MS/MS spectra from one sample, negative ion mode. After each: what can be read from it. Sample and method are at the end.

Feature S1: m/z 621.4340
[113.0241, 100] "C5H5O3-" | [445.3677, 54] "C29H49O3-" | [175.0244, 33] "C6H7O6-" | [85.0293, 22] "C4H5O2-" | [75.0086, 19] "C2H3O3-" | [163.0761, 18] "C10H11O2-" | [99.0086, 14] "C4H3O3-" | [117.0191, 12] "C4H5O4-" | [103.0034, 9] "C3H3O4-" | [69.0457, 8] | [95.0137, 7] "C5H3O2-" | [157.0139, 7] "C6H5O5-" | [129.0191, 7] "C5H5O4-" | [603.3906, 6] | [71.0137, 6] "C3H3O2-" | [87.0086, 6] "C3H3O3-" | [446.3714, 5] | [115.0035, 4] | [89.0240, 3].
Assignment: Ion formula probably C36H61O8-. Estimated probability 0.63. The spectrum may be mixed. tR 6.4 min. Collision energy 30.

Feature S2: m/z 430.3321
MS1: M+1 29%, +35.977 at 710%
[430.3315, 100] "precursor" | [164.0713, 74] "C9H10NO2-" | [282.2795, 18] "C18H36NO-" | [147.0449, 12] "C9H7O2-" | [91.0550, 9] "C7H7-" | [294.2792, 7] "C19H36NO-" | [362.2693, 3] | [386.3438, 2] | [227.9197, 2] | [114.9392, 2] | [323.8635, 2] | [172.7866, 2].
Assignment: Likely N-Stearoyl phenylalanine, CCCCCCCCCCCCCCCCCC(=O)NC(Cc1ccccc1)C(=O)O or a close isomer (C27H45NO3, [M-H]-). Estimated probability 0.78. tR 6.3 min. Collision energy 30.
Ranked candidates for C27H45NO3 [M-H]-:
N-Stearoyl phenylalanine, CCCCCCCCCCCCCCCCCC(=O)NC(Cc1ccccc1)C(=O)O 78%
other 22%

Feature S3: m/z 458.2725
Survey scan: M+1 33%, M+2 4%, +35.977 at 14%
[148.0435, 100] "C5H10NO2S-" | [458.2730, 42] "precursor" | [410.2690, 12] "C26H36NO3- loss of CH4S" | [283.2437, 4] | [98.0611, 4] | [352.2627, 3] | [146.0646, 2].
Assignment: C27H40NO3S-; most likely C27H41NO3S as [M-H]-. No structure assigned. Class: Carboxylic acids and derivatives. Estimated probability 0.84. tR 6.3 min. Collision energy 30.

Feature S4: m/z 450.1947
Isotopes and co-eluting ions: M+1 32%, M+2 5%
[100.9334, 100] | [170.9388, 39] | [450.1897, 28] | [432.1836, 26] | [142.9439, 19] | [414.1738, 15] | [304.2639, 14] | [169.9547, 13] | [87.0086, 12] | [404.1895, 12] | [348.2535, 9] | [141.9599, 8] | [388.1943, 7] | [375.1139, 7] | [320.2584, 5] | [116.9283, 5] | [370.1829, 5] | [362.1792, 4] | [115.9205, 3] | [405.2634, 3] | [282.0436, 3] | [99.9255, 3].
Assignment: Losses from the precursor: H2O to 432.1836, 2 H2O to 414.1738, CH2O2 to 404.1895. No confident formula. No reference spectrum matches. tR 6.3 min. Collision energy 30.

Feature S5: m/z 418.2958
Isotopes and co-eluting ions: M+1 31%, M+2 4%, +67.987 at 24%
[418.2950, 100] "precursor" | [180.0662, 83] "C9H10NO3-" | [374.3057, 19] "C24H40NO2- loss of CO2" | [350.2686, 14] "C21H36NO3- loss of C4H4O" | [107.0498, 7] "C7H7O-" | [88.0404, 5] "C3H6NO2-" | [266.2491, 4] "C17H32NO-" | [163.0398, 4] "C9H7O3-" | [254.2492, 4] "C16H32NO-" | [283.2642, 3] "C18H35O2-" | [388.2855, 3] | [75.0086, 3] | [74.0248, 2] | [85.0293, 2] | [268.2636, 2] | [312.2527, 2].
Assignment: Likely Tyr-C16:0, CCCCCCCCCCCCCCCC(=O)NC(Cc1ccc(O)cc1)C(=O)O or a close isomer (C25H41NO4, [M-H]-). Estimated probability 0.82. tR 6.3 min. Collision energy 30.
Ranked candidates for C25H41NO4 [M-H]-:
Tyr-C16:0, CCCCCCCCCCCCCCCC(=O)NC(Cc1ccc(O)cc1)C(=O)O 82%
other 18%

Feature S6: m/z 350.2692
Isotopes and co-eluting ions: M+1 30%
[88.0402, 100] "C3H6NO2-" | [350.2691, 63] "precursor".
Assignment: Likely the lipid FA 18:2 amide of alanine (C21H37NO3, [M-H]-). This scan alone may not settle the call. Estimated probability 0.76. tR 6.3 min. Collision energy 30.

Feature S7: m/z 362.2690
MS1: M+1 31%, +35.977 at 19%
[74.0247, 100] "C2H4NO2-" | [362.2689, 60] "precursor" | [72.0454, 4] | [202.9290, 3].
Assignment: Ion formula probably C22H36NO3-. Estimated probability 0.54. tR 6.3 min. Collision energy 30.

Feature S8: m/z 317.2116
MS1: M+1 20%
[273.2218, 100] "C19H29O- loss of CO2" | [317.2118, 62] "precursor" | [116.9283, 25] | [275.2007, 14] "C18H27O2- loss of C2H2O" | [272.7884, 8] | [233.1906, 6] "C16H25O- loss of C4H4O2" | [299.7764, 5] | [255.2112, 5] "C19H27- loss of CH2O3" | [216.8537, 4] | [80.9649, 4] | [273.2605, 3] | [300.7750, 3].
Assignment: C20H29O3-; most likely C20H30O3 as [M-H]-. No structure assigned. Estimated probability 0.88. tR 6.2 min. Collision energy 30.
Ranked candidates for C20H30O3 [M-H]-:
Isosteviol, CC12CCC3C(CCC4C(C)(C(=O)O)CCCC34C)(CC1=O)C2 13%
other 87%

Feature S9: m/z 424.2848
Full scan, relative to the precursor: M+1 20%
[164.0714, 100] "C9H10NO2-" | [424.2846, 86] "precursor" | [147.0450, 18] "C9H7O2-" | [91.0552, 16] "C7H7-" | [380.2952, 6] "C26H38NO- loss of CO2" | [288.2334, 6] "C19H30NO-" | [165.0760, 2] | [276.2317, 2] | [58.0298, 2].
Assignment: A weak lead: FA 18:3 amide of phenylalanine, C27H39NO3, [M-H]-. Estimated probability 0.60. tR 6.3 min. Collision energy 30.

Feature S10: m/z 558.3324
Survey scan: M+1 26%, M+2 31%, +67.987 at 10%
[283.2635, 100] "C18H35O2-" | [508.3398, 42] | [100.9334, 13] | [224.0691, 9] | [284.2671, 4] | [80.9649, 3] | [509.3417, 3] | [242.0797, 2].
Assignment: Likely the lipid LPC 18:0 (C26H54NO7P, [M+Cl]-). Estimated probability 0.85. tR 6.3 min. Collision energy 30.

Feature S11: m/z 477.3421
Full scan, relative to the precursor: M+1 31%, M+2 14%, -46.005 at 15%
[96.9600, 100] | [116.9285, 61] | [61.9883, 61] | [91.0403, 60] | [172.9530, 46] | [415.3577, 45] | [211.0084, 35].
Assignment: Ion formula probably C25H49O8-. This scan alone may not settle the call. tR 6.3 min. Collision energy 30.

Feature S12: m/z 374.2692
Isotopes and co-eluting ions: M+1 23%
[88.0402, 100] "C3H6NO2-" | [374.2690, 39] "precursor".
Assignment: C23H36NO3-; most likely C23H37NO3 as [M-H]-. No structure assigned. Class: Carboxylic acids and derivatives. Estimated probability 0.81. tR 6.2 min. Collision energy 30.

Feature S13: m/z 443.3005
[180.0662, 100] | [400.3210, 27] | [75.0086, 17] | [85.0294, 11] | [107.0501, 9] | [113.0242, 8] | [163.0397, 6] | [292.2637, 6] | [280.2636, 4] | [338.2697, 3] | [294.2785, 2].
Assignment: Ion formula C24H43O7-; adduct and structure open. This scan alone may not settle the call. Some main peaks are unassigned, so the spectrum may be mixed. tR 6.4 min. Collision energy 30.

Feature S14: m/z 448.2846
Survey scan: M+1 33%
[164.0713, 100] "C9H10NO2-" | [448.2842, 46] "precursor" | [147.0448, 15] "C9H7O2-" | [91.0553, 12] "C7H7-" | [58.0298, 9] "C2H4NO-" | [225.0075, 7] | [226.0071, 5] | [227.0051, 2] | [165.0753, 2] | [257.2267, 2].
Assignment: Likely the lipid FA 20:5 amide of phenylalanine (C29H39NO3, [M-H]-). Estimated probability 0.77. tR 6.3 min. Collision energy 30.

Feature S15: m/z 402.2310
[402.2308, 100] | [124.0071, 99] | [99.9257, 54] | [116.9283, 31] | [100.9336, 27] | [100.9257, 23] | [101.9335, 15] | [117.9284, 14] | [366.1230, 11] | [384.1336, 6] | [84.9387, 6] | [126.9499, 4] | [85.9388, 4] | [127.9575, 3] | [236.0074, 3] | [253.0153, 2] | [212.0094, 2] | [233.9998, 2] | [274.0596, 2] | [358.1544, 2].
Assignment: Ion formula probably C20H36NO5S-. This scan alone may not settle the call. The spectrum may be mixed. tR 6.4 min. Collision energy 30.

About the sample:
Organism: Mus musculus
Acquired on: Thermo Orbitrap Exploris 120
Preparation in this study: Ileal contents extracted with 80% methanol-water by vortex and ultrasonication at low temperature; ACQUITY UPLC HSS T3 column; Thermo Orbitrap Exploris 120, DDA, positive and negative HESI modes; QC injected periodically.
Study design: Young mice were gavaged with sodium fluoride at low or high dose or with saline for 8 weeks to test how fluoride affects the intestinal barrier and gut microbiota. Ileal contents were profiled by untargeted metabolomics to link metabolite changes to barrier and cytoskeleton effects.
Run details: strain: C57BL/6J; treatment: saline control (gavage); extract: 80% methanol-water; material: ileal contents; dose: 0 mg/kg; time: 8 weeks
Study: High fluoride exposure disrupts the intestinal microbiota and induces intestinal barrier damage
